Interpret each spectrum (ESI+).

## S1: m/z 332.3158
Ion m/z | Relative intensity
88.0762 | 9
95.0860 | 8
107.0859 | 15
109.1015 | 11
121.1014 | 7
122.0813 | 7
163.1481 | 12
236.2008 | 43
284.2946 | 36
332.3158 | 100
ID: Ion formula probably C19H42NO3+. A better scan would help confirm this. Retention time: 615 s.

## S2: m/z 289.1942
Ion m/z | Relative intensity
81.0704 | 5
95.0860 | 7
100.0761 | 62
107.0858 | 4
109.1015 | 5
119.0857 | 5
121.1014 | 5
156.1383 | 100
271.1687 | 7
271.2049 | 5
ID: Small ions: 156.1383 C9H18NO+, 100.0761 C5H10NO+, 95.0860 C7H11+, 81.0704 C6H9+. Candidate ion formulas, none certain: C14H29N2O2S+ (84% of fragment height). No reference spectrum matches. Retention time: 613 s.

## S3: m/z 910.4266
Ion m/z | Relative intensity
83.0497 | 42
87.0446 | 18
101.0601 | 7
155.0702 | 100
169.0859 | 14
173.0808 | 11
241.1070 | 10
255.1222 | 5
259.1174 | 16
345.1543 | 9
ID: Main product ions: 259.1174 C12H19O6+, 155.0702 C8H11O3+, 87.0446 C4H7O2+, 83.0497 C5H7O+. Ion formula probably C41H68NO21+. Retention time: 595 s.

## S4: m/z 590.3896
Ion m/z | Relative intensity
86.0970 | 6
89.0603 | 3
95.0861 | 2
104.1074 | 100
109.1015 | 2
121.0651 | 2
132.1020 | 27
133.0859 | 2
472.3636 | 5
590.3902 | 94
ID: Small ions: 132.1020 C6H14NO2+, 104.1074 C5H14NO+, 86.0970 C5H12N+. Candidate ion formulas, none certain: C30H56NO10+ (97% of fragment height). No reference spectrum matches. Retention time: 643 s.

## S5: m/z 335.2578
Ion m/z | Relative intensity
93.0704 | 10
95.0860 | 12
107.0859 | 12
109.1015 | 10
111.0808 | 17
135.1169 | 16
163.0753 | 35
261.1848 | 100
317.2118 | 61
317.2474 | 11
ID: Precursor loses H2O to 317.2474. Composition C21H35O3+; not identified further. A better scan would help confirm this. Retention time: 638 s.

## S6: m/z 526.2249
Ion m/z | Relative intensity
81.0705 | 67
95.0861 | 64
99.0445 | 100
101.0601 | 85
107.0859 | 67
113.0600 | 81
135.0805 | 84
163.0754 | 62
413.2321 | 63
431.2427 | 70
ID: Candidate ion formulas, none certain: C29H36NO6S+ (100% of fragment height). The first would be C29H35NO6S as [M+H]+. Assuming C29H36NO6S+: peaks explained: 113.0600 C6H9O2+, 107.0859 C8H11+, 101.0601 C5H9O2+, 99.0445 C5H7O2+. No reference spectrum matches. Retention time: 594 s.

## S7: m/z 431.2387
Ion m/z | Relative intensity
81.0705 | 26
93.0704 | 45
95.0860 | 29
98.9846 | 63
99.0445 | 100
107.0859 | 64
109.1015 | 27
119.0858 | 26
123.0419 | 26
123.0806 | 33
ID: Small ions: 119.0858 C9H11+, 109.1015 C8H13+, 107.0859 C8H11+, 99.0445 C5H7O2+, 95.0860 C7H11+, 93.0704 C7H9+, 81.0705 C6H9+. No confident formula. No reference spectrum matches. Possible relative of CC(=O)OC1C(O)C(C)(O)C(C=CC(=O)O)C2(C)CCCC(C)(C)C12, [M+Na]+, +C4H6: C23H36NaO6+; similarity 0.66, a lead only. Retention time: 602 s.

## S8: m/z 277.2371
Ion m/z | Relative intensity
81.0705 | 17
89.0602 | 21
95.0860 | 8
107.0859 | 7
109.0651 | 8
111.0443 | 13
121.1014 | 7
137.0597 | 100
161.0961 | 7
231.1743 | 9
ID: Ion C15H33O4+, likely [M+H]+ of C15H32O4; structure open. Retention time: 599 s.

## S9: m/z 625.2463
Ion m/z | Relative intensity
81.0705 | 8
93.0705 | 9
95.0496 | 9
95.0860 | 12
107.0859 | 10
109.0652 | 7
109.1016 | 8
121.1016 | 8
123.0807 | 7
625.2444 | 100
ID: Tentatively CC1CC(=O)OC(C)CC(=O)OC(C)CC(=O)OC(C)CC(=O)OC(C)CC(=O)OC(C)CC(=O)OC(C)CC(=O)O1 or a related isomer (C28H42O14, [M+Na]+). Another ion of the same compound would help confirm this. Retention time: 606 s.

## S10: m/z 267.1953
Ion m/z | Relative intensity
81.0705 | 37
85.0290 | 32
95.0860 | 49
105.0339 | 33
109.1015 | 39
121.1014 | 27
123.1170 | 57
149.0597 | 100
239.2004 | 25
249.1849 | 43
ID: Precursor loses H2O to 249.1849, CO to 239.2004. Fragment formulas: 123.1170 C9H15+, 95.0860 C7H11+. Composition C16H27O3+; not identified further. Retention time: 598 s.

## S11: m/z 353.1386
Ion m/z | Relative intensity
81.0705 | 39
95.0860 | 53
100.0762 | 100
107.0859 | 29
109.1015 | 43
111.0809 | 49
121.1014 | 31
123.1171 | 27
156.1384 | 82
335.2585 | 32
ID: Small ions: 156.1384 C9H18NO+, 123.1171 C9H15+, 111.0809 C7H11O+, 109.1015 C8H13+, 107.0859 C8H11+, 100.0762 C5H10NO+, 95.0860 C7H11+, 81.0705 C6H9+. No confident formula. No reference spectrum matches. Retention time: 638 s.

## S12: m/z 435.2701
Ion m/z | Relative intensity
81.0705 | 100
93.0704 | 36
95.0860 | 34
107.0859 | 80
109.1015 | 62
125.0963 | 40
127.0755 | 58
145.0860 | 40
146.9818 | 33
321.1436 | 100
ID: Candidate ion formulas, none certain: C20H39N2O8+ (95% of fragment height). Assuming C20H39N2O8+: fragment formulas: 107.0859 C8H11+, 81.0705 C6H9+. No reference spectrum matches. Retention time: 607 s.

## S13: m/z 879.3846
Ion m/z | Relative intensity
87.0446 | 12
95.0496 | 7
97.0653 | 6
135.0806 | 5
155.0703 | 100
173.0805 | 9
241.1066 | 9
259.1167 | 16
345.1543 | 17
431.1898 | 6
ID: Assigned ions: 345.1543 C16H25O8+, 155.0703 C8H11O3+, 87.0446 C4H7O2+. [M+H]+ of C40H62O21; best candidate, uncertain: CC(O)CC(=O)OC(C)CC(=O)OC(C)CC(=O)OC(C)CC(=O)OC(C)CC(=O)OC(C)CC(=O)OC(C)CC(=O)OC(C)CC(=O)OC(C)CC(=O)OC(C)CC(=O)O. Likely class: Carboxylic acids and derivatives. Retention time: 591 s.
Chance of each structure for C40H62O21 [M+H]+: CC(O)CC(=O)OC(C)CC(=O)OC(C)CC(=O)OC(C)CC(=O)OC(C)CC(=O)OC(C)CC(=O)OC(C)CC(=O)OC(C)CC(=O)OC(C)CC(=O)OC(C)CC(=O)O (57%); something else (43%)

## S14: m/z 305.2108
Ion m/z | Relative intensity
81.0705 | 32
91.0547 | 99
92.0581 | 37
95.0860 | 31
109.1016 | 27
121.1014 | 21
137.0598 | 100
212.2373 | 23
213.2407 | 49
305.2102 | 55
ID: Assigned ions: 137.0598 C8H9O2+, 109.1016 C8H13+, 95.0860 C7H11+, 91.0547 C7H7+, 81.0705 C6H9+. Ion C19H29O3+, likely [M+H]+ of C19H28O3; structure open. Retention time: 626 s.

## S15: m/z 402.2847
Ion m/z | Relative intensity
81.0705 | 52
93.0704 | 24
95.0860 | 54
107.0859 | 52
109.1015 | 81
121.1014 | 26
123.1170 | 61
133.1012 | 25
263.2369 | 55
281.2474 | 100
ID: Fragments: 281.2474 C18H33O2+, 263.2369 C18H31O+, 123.1170 C9H15+, 109.1015 C8H13+. Ion formula probably C21H40NO6+. Retention time: 614 s.

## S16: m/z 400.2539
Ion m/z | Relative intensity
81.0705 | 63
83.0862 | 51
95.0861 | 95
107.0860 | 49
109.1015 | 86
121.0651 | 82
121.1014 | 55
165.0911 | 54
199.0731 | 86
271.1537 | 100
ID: Composition C18H40O7P+; not identified further. The selected precursor is its M+1 isotope peak. Retention time: 627 s.

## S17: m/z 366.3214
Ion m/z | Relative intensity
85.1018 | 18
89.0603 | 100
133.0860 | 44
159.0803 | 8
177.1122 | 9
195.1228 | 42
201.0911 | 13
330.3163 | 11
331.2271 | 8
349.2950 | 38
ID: Precursor loses NH3 to 349.2950. Tentatively 2-[2-[2-(2-undecoxyethoxy)ethoxy]ethoxy]ethanol, CCCCCCCCCCCOCCOCCOCCOCCO or a related isomer (C19H40O5, [M+NH4]+). Likely class: Organooxygen compounds. Retention time: 638 s.
Chance of each structure for C19H40O5 [M+NH4]+: 2-[2-[2-(2-undecoxyethoxy)ethoxy]ethoxy]ethanol, CCCCCCCCCCCOCCOCCOCCOCCO (27%); something else (73%)

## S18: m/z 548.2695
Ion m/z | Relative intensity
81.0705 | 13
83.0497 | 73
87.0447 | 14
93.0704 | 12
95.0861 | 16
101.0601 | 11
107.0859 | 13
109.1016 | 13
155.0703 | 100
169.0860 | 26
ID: Candidate ion formulas, none certain: C25H42NO12+ (96% of fragment height). The first would be C25H38O12 as [M+NH4]+. Assuming C25H42NO12+: fragment formulas: 169.0860 C9H13O3+, 155.0703 C8H11O3+, 83.0497 C5H7O+. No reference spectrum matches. Retention time: 602 s.

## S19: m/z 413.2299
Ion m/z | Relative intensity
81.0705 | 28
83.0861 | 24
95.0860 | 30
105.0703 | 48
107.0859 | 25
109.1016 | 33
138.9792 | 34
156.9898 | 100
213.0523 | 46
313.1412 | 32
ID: Fragment formulas: 213.0523 C6H14O6P+, 156.9898 C2H6O6P+, 138.9792 C2H4O5P+, 105.0703 C8H9+. Ion formula probably C18H38O8P+. Retention time: 622 s.

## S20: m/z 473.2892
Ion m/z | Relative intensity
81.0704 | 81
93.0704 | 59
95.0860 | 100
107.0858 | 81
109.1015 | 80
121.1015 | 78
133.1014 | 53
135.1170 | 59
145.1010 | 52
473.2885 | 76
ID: Ion formula probably C28H41O6+. The call may need more than this one scan. Retention time: 634 s.

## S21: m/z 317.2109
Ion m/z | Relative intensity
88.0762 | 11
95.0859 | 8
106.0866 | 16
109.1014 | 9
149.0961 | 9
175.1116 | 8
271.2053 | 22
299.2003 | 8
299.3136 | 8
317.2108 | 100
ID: Precursor loses H2O to 299.2003, CH2O2 to 271.2053. Main product ions: 271.2053 C19H27O+, 109.1014 C8H13+. Ion C20H29O3+, likely [M+H]+ of C20H28O3; structure open. Retention time: 612 s.
Chance of each structure for C20H28O3 [M+H]+: Spongia-13(16),14-dien-19-oic acid, CC1(C(=O)O)CCCC2(C)C1CCC1(C)c3cocc3CCC12 (7%); 12-hydroxy-kaura-9(11),16-dien-18-oic acid, C=C1CC23CCC4C(C)(C(=O)O)CCCC4(C)C2=CC(O)C1C3 (6%); C=CC1(C)CC2CCC3C(C)(C(=O)O)CCCC3(C)C2=CC1=O (3%); something else (84%)

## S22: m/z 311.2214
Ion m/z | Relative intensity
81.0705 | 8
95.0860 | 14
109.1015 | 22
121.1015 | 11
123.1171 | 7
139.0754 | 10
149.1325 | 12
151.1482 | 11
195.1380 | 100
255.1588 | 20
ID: Precursor loses C4H8 to 255.1588. Fragment formulas: 255.1588 C14H23O4+, 195.1380 C12H19O2+, 151.1482 C11H19+, 149.1325 C11H17+, 109.1015 C8H13+, 95.0860 C7H11+. Ion C18H31O4+, likely [M+H]+ of C18H30O4; structure open. Retention time: 630 s.

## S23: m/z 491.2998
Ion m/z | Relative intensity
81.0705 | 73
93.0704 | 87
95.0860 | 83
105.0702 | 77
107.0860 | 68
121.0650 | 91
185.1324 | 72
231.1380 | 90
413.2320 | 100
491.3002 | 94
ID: Peaks explained: 413.2320 C25H33O5+, 231.1380 C15H19O2+, 121.0650 C8H9O+, 105.0702 C8H9+, 95.0860 C7H11+, 93.0704 C7H9+. Ion C28H43O7+, likely [M+H]+ of C28H42O7; structure open. Retention time: 612 s.
Chance of each structure for C28H42O7 [M+H]+: Hemibrevetoxin B, C=CC=CCCC1OC2CCC3(C)OC4C(O)CC(CC(=C)C=O)OC4CC3OC2CCC1(C)O (18%); something else (82%)

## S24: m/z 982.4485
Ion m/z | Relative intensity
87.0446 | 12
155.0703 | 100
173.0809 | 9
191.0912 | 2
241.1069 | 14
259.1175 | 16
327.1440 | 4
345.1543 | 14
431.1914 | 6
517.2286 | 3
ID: Fragments: 345.1543 C16H25O8+, 259.1175 C12H19O6+, 241.1069 C12H17O5+, 155.0703 C8H11O3+. Ion C44H72NO23+, likely [M+NH4]+ of C44H68O23; structure open. Retention time: 596 s.
Chance of each structure for C44H68O23 [M+NH4]+: CC(O)CC(=O)OC(C)CC(=O)OC(C)CC(=O)OC(C)CC(=O)OC(C)CC(=O)OC(C)CC(=O)OC(C)CC(=O)OC(C)CC(=O)OC(C)CC(=O)OC(C)CC(=O)OC(C)CC(=O)O (in silico) (20%); something else (80%)

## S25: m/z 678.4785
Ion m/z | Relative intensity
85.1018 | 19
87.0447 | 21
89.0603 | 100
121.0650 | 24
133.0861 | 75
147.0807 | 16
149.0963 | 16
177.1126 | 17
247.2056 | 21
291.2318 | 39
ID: Peaks explained: 291.2318 C19H31O2+, 121.0650 C8H9O+, 89.0603 C4H9O2+. Tentatively CCCCCCCCCc1ccc(OCCOCCOCCOCCOCCOCCOCCOCCOCCOCCO)cc1 or a related isomer (C35H64O11, [M+NH4]+). Retention time: 637 s.
Chance of each structure for C35H64O11 [M+NH4]+: CCCCCCCCCc1ccc(OCCOCCOCCOCCOCCOCCOCCOCCOCCOCCO)cc1 (17%); CCCCCCC(C)(C)c1ccc(OCCOCCOCCOCCOCCOCCOCCOCCOCCOCCO)cc1 (14%); CC(C)CC(C)CC(C)c1ccc(OCCOCCOCCOCCOCCOCCOCCOCCOCCOCCO)cc1 (6%); something else (63%)

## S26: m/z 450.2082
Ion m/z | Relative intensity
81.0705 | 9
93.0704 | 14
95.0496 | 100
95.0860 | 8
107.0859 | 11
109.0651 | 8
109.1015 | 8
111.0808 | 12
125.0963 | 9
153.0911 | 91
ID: Small ions: 125.0963 C8H13O+, 111.0808 C7H11O+, 109.1015 C8H13+, 109.0651 C7H9O+, 107.0859 C8H11+, 95.0496 C6H7O+, 93.0704 C7H9+, 81.0705 C6H9+. No confident formula. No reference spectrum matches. Retention time: 605 s.

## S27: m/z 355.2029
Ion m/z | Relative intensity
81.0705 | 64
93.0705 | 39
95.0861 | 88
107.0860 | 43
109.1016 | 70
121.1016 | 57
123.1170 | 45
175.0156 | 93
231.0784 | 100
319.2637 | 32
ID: Small ions: 123.1170 C9H15+, 109.1016 C8H13+, 107.0860 C8H11+, 95.0861 C7H11+, 93.0705 C7H9+, 81.0705 C6H9+. Candidate ion formulas, none certain: C19H32O4P+ (92% of fragment height). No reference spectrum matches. Retention time: 630 s.

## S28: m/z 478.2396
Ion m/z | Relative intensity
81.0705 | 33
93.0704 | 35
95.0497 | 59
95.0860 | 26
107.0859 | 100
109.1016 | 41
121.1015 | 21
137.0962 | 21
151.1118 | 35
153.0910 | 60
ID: Small ions: 151.1118 C10H15O+, 137.0962 C9H13O+, 109.1016 C8H13+, 107.0859 C8H11+, 95.0860 C7H11+, 95.0497 C6H7O+, 93.0704 C7H9+, 81.0705 C6H9+. Candidate ion formulas, none certain: C20H36N3O10+ (100% of fragment height). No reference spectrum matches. Retention time: 628 s.

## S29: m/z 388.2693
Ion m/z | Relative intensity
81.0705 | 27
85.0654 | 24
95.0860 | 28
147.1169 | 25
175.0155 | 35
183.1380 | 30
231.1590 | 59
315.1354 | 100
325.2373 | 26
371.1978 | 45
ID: Fragments: 231.1590 C12H23O4+, 183.1380 C11H19O2+, 95.0860 C7H11+. Ion C20H38NO6+, likely [M+NH4]+ of C20H34O6; structure open. Retention time: 606 s.

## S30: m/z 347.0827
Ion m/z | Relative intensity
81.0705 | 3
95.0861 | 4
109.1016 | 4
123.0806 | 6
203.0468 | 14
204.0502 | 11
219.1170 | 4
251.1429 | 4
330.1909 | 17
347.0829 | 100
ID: Small ions: 109.1016 C8H13+, 95.0861 C7H11+, 81.0705 C6H9+. No confident formula. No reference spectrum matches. Retention time: 642 s.

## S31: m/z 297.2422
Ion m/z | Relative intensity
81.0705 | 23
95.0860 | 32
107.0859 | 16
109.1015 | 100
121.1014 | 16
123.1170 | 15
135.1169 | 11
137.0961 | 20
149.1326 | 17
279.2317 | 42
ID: Precursor loses H2O to 279.2317. Composition C18H33O3+; not identified further. A better scan would help confirm this. Retention time: 611 s.

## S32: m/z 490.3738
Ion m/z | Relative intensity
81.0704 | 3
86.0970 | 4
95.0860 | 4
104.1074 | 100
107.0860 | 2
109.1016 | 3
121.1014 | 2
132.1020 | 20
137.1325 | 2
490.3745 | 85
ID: Main product ions: 132.1020 C6H14NO2+, 104.1074 C5H14NO+, 95.0860 C7H11+. Likely LDGCC 16:0, CCCCCCCCCCCCCCCC(=O)OCC(O)COC(OCC[N+](C)(C)C)C(=O)[O-] or a close isomer (C26H51NO7, [M+H]+). Retention time: 643 s.
Chance of each structure for C26H51NO7 [M+H]+: LDGCC 16:0, CCCCCCCCCCCCCCCC(=O)OCC(O)COC(OCC[N+](C)(C)C)C(=O)[O-] (82%); something else (18%)

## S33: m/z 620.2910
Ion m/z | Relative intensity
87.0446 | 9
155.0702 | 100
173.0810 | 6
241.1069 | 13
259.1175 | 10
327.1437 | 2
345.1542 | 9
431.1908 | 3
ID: Main product ions: 259.1175 C12H19O6+, 241.1069 C12H17O5+, 155.0702 C8H11O3+. Ion C28H46NO14+, likely [M+NH4]+ of C28H42O14; structure open. Retention time: 599 s.
Chance of each structure for C28H42O14 [M+NH4]+: CC1CC(=O)OC(C)CC(=O)OC(C)CC(=O)OC(C)CC(=O)OC(C)CC(=O)OC(C)CC(=O)OC(C)CC(=O)O1 (46%); CCC1OC(=O)C(CC)OC(=O)C(CC)OC(=O)C(CC)OC(=O)C(CC)OC(=O)C(CC)OC(=O)C(CC)OC1=O (13%); something else (41%)

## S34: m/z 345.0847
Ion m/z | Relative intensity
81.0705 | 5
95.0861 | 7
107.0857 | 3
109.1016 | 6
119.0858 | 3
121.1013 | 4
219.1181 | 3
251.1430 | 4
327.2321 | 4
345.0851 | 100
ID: Small ions: 119.0858 C9H11+, 109.1016 C8H13+, 107.0857 C8H11+, 95.0861 C7H11+, 81.0705 C6H9+. Candidate ion formulas, none certain: C13H18N2O7P+ (71% of fragment height). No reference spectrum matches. Retention time: 643 s.

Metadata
Study organism: Lingulodinium
MS platform: Q Exactive
Study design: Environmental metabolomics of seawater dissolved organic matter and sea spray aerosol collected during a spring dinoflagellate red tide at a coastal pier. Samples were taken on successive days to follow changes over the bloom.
Method: positive mode
Setting: coastal pier, red tide bloom
Material: sea spray aerosol (PPL extracted)
Project: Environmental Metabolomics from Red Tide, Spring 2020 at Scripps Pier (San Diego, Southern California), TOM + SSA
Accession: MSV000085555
